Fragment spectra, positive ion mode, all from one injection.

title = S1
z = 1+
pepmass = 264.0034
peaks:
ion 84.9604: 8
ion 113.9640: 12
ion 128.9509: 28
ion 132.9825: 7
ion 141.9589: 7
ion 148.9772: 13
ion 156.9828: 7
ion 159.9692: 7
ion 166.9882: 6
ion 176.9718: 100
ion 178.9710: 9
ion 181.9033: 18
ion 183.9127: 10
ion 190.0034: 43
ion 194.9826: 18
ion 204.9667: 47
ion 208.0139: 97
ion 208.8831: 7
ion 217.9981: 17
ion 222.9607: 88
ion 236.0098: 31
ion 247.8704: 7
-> Reads as inorganic or metal-containing ion. Confidence 0.80. RT = 23.7 min

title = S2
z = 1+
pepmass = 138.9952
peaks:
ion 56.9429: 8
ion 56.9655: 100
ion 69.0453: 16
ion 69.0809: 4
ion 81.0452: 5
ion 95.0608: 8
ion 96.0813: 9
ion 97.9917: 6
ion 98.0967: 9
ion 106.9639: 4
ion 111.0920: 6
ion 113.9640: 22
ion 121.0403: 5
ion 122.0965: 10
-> Reads as inorganic or metal-containing ion. Confidence 0.80. RT = 23.6 min

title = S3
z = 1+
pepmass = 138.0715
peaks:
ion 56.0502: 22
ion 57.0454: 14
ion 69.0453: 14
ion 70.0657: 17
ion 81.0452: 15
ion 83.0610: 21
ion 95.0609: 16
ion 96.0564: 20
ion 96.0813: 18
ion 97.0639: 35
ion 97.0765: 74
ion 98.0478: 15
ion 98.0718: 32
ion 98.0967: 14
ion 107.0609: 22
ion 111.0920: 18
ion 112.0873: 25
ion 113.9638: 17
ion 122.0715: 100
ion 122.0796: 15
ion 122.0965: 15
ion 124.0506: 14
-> No confident formula. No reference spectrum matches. RT = 23.6 min

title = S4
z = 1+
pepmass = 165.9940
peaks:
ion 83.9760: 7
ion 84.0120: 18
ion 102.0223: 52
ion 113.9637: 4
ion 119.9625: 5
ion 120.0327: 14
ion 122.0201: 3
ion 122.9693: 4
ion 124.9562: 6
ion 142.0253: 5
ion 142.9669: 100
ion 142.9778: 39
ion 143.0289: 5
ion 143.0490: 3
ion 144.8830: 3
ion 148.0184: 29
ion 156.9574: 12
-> Reads as metal adduct ion. Confidence 0.66. RT = 24.2 min

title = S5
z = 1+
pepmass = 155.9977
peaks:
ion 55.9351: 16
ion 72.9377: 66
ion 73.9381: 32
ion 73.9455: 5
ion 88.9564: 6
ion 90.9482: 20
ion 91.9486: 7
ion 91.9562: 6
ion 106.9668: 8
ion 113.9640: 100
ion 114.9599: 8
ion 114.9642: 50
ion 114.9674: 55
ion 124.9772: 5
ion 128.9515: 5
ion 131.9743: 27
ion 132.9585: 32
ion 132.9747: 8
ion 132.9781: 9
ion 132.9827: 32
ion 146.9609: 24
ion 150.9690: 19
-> Reads as inorganic or metal-containing ion. Confidence 0.80. RT = 24.1 min

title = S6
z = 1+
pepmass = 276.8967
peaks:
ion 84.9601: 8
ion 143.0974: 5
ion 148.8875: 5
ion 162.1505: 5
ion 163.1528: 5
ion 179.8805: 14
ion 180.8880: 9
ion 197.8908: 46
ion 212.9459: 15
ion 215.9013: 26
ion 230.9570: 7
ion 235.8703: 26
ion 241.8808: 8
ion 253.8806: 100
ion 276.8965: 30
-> Reads as inorganic or metal-containing ion. Confidence 0.80. RT = 24.9 min

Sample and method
Acquired on: Q Exactive
Run type: blank
Method: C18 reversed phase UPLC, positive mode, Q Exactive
Study: Massive Cotton pos gutcontent faeces
